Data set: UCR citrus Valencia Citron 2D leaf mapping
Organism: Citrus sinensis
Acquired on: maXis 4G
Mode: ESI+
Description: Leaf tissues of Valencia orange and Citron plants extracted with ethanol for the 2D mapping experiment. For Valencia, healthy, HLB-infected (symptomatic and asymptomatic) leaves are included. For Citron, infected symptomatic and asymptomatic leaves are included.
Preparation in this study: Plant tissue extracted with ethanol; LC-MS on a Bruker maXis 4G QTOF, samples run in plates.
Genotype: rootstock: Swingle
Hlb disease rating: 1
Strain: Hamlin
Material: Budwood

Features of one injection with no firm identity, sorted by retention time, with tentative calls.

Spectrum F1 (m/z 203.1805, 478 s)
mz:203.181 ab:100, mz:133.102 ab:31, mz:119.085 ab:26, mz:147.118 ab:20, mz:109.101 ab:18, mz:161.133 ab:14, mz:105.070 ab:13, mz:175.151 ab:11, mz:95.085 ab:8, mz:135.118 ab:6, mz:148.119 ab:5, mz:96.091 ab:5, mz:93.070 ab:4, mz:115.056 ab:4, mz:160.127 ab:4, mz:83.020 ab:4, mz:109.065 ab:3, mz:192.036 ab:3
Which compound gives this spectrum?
Ion C15H23+, likely [M+H-H2O]+ of C15H24O; structure open. This scan alone may not settle the call.
Assigned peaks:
203.181 = C15H23+ precursor
161.133 = C12H17+ loss of C3H6
147.118 = C11H15+ loss of C4H8
135.118 = C10H15+ loss of C5H8
133.102 = C10H13+ loss of C5H10
109.101 = C8H13+ loss of C7H10
105.070 = C8H9+ loss of C7H14
93.070 = C7H9+
Chance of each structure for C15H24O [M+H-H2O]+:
CC1=C2C=C(C(C)C)CCC2(C)C(O)CC1, p=0.15
CC(C)C1=CC2=C(CCC2(C)O)C(C)CC1, p=0.10
other, p=0.75

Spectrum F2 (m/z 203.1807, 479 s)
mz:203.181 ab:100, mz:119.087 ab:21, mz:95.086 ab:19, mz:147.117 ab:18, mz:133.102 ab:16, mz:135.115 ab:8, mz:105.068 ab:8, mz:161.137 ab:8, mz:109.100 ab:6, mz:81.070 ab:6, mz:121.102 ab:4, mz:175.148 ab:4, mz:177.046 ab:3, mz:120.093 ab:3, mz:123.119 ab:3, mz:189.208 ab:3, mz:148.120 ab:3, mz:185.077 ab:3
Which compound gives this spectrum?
Ion formula C15H23+; adduct and structure open. This scan alone may not settle the call.

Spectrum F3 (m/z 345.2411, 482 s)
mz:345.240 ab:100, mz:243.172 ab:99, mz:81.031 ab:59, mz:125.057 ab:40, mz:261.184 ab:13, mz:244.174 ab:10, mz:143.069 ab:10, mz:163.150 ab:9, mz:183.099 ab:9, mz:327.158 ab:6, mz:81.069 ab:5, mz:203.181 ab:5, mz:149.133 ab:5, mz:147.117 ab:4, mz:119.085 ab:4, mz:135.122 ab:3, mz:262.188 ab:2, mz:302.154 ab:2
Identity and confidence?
Ion C20H34NaO3+, likely [M+Na]+ of C20H34O3; structure open.
Assigned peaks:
345.240 = C20H34NaO3+ precursor
261.184 = C15H26NaO2+ loss of C5H8O
243.172 = C15H24NaO+
203.181 = C15H23+
183.099 = C8H16NaO3+
149.133 = C11H17+
143.069 = C5H12NaO3+
81.031 = C3H6NaO+
Chance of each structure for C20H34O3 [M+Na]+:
CC(C)CC(=O)OC1CC2(C)OC(C)(C)C1CC1C(C)CCC12, p=0.11
CC1=CCC2(C)CCC(O)(C(C)C)C2C(OC(=O)CC(C)C)C1, p=0.05
CCC(C)C(=O)OC(C)(C)C12CC3CC(C1)C(C(C)(C)O)(C3)C2, p=0.04
other, p=0.80

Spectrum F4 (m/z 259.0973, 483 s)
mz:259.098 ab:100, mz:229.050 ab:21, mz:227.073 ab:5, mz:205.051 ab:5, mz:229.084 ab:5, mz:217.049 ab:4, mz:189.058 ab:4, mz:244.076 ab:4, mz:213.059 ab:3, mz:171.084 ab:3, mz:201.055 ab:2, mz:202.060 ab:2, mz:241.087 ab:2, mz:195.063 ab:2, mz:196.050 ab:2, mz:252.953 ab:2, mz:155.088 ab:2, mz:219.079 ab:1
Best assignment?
Ion formula C15H15O4+; adduct and structure open. This scan alone may not settle the call.
Assigned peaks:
259.098 = C15H15O4+ precursor
241.087 = C15H13O3+ loss of H2O
229.050 = C13H9O4+ loss of C2H6
217.049 = C12H9O4+ loss of C3H6
205.051 = C11H9O4+ loss of C4H6
201.055 = C12H9O3+ loss of C3H6O
Chance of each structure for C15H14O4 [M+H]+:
5-Methoxyseselin, COc1cc2c(c3oc(=O)ccc13)C=CC(C)(C)O2, p=0.18
Alloxanthoxyletin, COc1cc2oc(=O)ccc2c2c1C=CC(C)(C)O2, p=0.07
Xanthoxyletin, COc1c2c(cc3oc(=O)ccc13)OC(C)(C)C=C2, p=0.05
other, p=0.70

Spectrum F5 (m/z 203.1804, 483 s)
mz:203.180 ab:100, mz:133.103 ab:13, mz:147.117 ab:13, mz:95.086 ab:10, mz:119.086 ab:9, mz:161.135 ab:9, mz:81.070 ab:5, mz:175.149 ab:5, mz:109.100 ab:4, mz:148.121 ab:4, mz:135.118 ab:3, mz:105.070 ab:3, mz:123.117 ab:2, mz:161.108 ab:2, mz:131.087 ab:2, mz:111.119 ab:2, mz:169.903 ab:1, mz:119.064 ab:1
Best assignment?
Ion formula C15H23+; adduct and structure open.
Assigned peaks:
203.180 = C15H23+ precursor
175.149 = C13H19+ loss of C2H4
147.117 = C11H15+ loss of C4H8
135.118 = C10H15+ loss of C5H8
123.117 = C9H15+ loss of C6H8
119.086 = C9H11+ loss of C6H12
105.070 = C8H9+ loss of C7H14
95.086 = C7H11+
81.070 = C6H9+

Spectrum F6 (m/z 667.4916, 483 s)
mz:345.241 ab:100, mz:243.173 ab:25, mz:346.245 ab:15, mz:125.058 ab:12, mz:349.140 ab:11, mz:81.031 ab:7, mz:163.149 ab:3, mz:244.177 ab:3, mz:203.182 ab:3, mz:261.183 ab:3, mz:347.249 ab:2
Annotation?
Ion formula probably C40H68NaO6+.
Assigned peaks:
345.241 = C20H34NaO3+
243.173 = C15H24NaO+
125.058 = C5H10NaO2+
81.031 = C3H6NaO+

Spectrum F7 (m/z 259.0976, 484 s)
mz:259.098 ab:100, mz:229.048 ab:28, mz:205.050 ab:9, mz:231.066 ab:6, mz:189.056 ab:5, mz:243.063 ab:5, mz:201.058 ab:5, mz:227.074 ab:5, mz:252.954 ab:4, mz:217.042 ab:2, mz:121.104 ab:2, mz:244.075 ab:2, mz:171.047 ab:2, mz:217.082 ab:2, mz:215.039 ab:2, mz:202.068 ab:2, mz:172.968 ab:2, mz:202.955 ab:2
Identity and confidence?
Ion C15H15O4+, likely [M+H]+ of C15H14O4; structure open.

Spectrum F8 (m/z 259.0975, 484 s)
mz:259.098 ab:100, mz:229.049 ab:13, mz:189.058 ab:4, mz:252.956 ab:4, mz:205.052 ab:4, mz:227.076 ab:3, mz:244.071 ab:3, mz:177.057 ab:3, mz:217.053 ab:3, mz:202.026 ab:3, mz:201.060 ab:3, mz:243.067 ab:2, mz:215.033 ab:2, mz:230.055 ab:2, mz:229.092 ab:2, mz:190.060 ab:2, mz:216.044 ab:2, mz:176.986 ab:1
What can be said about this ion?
Ion formula C15H15O4+; adduct and structure open. This scan alone may not settle the call.

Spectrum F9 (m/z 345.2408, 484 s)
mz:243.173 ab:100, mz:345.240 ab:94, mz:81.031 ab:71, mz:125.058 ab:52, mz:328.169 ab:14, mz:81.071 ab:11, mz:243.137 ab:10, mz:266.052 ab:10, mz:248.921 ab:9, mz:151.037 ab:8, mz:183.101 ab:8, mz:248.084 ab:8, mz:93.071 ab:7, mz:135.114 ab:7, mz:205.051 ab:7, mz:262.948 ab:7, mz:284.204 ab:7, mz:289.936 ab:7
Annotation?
Ion C20H34NaO3+, likely [M+Na]+ of C20H34O3; structure open.
Assigned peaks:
345.240 = C20H34NaO3+ precursor
243.173 = C15H24NaO+
243.137 = C14H20NaO2+
183.101 = C10H15O3+
151.037 = C6H8NaO3+
125.058 = C5H10NaO2+
93.071 = C7H9+
81.031 = C3H6NaO+
Chance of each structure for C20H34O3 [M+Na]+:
CC(C)CC(=O)OC1CC2(C)OC(C)(C)C1CC1C(C)CCC12, p=0.11
CC1=CCC2(C)CCC(O)(C(C)C)C2C(OC(=O)CC(C)C)C1, p=0.05
CCC(C)C(=O)OC(C)(C)C12CC3CC(C1)C(C(C)(C)O)(C3)C2, p=0.04
other, p=0.80

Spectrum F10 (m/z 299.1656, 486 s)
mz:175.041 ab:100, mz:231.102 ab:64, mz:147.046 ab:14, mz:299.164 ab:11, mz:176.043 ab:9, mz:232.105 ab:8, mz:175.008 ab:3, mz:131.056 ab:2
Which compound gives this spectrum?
Ion formula C19H23O3+; adduct and structure open. This scan alone may not settle the call.
Assigned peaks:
299.164 = C19H23O3+ precursor
231.102 = C14H15O3+ loss of C5H8
175.041 = C10H7O3+
147.046 = C9H7O2+

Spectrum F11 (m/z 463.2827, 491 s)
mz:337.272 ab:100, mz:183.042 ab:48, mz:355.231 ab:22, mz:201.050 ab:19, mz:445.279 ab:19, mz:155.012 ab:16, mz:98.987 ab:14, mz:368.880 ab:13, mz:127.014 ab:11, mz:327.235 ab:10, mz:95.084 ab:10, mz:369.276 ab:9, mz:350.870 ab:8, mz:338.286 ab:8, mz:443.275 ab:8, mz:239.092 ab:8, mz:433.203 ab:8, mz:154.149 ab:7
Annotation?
Ion formula probably C23H44O7P+.

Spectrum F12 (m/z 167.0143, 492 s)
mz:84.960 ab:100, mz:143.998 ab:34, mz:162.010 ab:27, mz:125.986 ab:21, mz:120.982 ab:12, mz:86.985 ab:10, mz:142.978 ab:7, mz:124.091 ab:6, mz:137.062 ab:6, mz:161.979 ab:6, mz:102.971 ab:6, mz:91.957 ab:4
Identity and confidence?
Likely inorganic or metal-containing ion.

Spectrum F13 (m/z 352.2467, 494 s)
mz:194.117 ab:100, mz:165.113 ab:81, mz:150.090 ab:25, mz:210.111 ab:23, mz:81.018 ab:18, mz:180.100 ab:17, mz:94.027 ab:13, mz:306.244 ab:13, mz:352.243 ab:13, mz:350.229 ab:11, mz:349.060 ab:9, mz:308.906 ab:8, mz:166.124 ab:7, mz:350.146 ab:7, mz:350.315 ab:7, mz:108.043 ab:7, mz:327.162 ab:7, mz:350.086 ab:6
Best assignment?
Ion formula probably C18H35NNaO4+. This scan alone may not settle the call.
Assigned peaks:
352.243 = C18H35NNaO4+ precursor
210.111 = C9H17NNaO3+
180.100 = C8H15NNaO2+
166.124 = C10H16NO+
165.113 = C7H17O4+
150.090 = C7H13NNaO+
108.043 = C4H7NNaO+
94.027 = C3H5NNaO+
81.018 = CH5O4+
Chance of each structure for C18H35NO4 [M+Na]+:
CCCCCCCCC1OOC(CCCCCCCC(N)=O)O1 (in silico), p=0.12
other, p=0.88

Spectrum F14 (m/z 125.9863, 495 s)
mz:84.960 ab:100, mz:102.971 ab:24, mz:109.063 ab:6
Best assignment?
Reads as calcium adduct ion (CaC3H4NO2+).

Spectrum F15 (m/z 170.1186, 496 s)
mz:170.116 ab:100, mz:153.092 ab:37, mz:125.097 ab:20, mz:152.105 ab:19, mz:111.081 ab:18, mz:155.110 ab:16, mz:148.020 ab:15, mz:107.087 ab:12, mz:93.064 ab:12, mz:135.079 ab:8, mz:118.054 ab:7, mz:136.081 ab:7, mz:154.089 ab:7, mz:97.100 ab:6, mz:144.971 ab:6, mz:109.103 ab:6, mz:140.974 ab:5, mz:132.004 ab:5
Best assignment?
Mass differences fit NH3 to 153.092, CH3NO to 125.097. Small ions: 111.081 C7H11O+.

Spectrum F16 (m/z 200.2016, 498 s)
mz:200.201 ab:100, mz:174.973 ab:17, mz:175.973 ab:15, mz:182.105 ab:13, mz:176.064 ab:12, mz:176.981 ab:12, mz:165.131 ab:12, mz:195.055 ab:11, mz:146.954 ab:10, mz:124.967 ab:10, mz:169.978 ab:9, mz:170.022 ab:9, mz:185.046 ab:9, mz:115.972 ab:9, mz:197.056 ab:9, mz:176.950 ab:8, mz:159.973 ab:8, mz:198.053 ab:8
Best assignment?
Ion formula probably C12H26NO+.

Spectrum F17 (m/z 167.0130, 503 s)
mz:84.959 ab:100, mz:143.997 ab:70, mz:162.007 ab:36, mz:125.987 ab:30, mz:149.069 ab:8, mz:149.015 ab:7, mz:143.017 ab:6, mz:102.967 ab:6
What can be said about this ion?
Likely inorganic or metal-containing ion.

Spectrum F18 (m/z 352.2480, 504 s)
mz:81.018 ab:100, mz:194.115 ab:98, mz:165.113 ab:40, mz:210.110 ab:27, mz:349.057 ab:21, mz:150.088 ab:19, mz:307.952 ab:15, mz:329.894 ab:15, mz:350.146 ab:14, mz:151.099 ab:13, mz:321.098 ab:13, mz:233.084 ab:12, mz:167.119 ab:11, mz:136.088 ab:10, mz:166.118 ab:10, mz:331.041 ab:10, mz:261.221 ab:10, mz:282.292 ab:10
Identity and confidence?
Ion C18H35NNaO4+, likely [M+Na]+ of C18H35NO4; structure open. This scan alone may not settle the call.
Assigned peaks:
261.221 = C18H29O+ loss of H6NNaO3
210.110 = C9H17NNaO3+
194.115 = C9H17NNaO2+
165.113 = C7H17O4+
151.099 = C9H13NO+•
81.018 = CH5O4+
Chance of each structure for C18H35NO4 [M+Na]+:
CCCCCCCCC1OOC(CCCCCCCC(N)=O)O1 (in silico), p=0.14
other, p=0.86

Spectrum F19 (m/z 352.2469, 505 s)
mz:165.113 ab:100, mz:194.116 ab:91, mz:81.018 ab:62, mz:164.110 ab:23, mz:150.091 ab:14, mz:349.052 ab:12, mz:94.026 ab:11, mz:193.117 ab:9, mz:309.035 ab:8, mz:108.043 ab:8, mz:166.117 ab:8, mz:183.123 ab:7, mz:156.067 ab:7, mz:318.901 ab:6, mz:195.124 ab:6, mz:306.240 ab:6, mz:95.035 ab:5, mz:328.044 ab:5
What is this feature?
Ion C18H35NNaO4+, likely [M+Na]+ of C18H35NO4; structure open.
Assigned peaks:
306.240 = C17H33NNaO2+ loss of CH2O2
194.116 = C9H17NNaO2+
165.113 = C7H17O4+
150.091 = C9H12NO+
108.043 = C4H7NNaO+
95.035 = C2H7O4+
94.026 = C3H5NNaO+
81.018 = CH5O4+
Chance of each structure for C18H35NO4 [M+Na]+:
CCCCCCCCC1OOC(CCCCCCCC(N)=O)O1 (in silico), p=0.19
other, p=0.81

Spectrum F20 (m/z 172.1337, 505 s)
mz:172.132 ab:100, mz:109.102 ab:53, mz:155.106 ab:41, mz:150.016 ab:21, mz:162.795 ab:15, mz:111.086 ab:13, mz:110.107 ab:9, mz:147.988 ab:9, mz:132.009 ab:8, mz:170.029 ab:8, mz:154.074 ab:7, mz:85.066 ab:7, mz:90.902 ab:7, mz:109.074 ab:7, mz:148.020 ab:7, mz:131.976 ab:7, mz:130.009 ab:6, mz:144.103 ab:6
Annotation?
Mass differences fit NH3 to 155.106, C2H4 to 144.103. Small ions: 144.103 C7H14NO2+, 109.102 C8H13+.

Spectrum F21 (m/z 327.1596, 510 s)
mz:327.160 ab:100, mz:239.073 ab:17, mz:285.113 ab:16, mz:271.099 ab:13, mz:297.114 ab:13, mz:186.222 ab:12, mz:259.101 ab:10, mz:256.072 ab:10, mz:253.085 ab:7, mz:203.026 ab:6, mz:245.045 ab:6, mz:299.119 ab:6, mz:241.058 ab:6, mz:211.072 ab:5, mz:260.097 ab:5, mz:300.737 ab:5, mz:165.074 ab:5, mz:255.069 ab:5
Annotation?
Ion C20H23O4+, likely [M+H]+ of C20H22O4; structure open.

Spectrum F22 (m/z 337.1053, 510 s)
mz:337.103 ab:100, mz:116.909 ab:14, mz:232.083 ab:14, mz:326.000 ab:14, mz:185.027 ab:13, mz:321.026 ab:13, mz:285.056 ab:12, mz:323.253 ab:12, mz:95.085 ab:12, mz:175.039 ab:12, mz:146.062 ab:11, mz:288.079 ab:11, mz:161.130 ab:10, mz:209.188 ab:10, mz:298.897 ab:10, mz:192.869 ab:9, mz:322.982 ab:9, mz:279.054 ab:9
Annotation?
Ion formula probably C18H18NaO5+.

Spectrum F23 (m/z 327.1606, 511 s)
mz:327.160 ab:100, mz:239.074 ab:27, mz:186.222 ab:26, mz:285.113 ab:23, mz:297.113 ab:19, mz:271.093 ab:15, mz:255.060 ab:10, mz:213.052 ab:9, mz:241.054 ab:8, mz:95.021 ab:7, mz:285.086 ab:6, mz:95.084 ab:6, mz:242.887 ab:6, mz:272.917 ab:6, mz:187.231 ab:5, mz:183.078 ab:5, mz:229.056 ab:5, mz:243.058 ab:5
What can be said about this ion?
Ion formula C20H23O4+; adduct and structure open. This scan alone may not settle the call.

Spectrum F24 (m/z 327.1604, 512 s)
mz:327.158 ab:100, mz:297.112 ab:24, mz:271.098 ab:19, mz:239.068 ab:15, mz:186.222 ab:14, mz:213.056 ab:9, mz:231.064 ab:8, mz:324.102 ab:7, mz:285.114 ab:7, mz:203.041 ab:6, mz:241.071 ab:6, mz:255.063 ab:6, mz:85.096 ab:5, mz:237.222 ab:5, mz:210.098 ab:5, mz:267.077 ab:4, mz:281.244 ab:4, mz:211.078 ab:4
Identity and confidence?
Ion C20H23O4+, likely [M+H]+ of C20H22O4; structure open.

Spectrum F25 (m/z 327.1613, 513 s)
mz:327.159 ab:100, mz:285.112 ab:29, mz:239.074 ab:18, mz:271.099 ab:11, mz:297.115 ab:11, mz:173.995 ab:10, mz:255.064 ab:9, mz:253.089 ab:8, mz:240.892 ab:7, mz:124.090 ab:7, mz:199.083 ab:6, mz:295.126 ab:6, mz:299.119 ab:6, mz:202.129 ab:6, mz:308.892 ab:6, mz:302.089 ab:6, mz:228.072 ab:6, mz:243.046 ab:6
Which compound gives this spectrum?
Ion formula C20H23O4+; adduct and structure open. This scan alone may not settle the call.
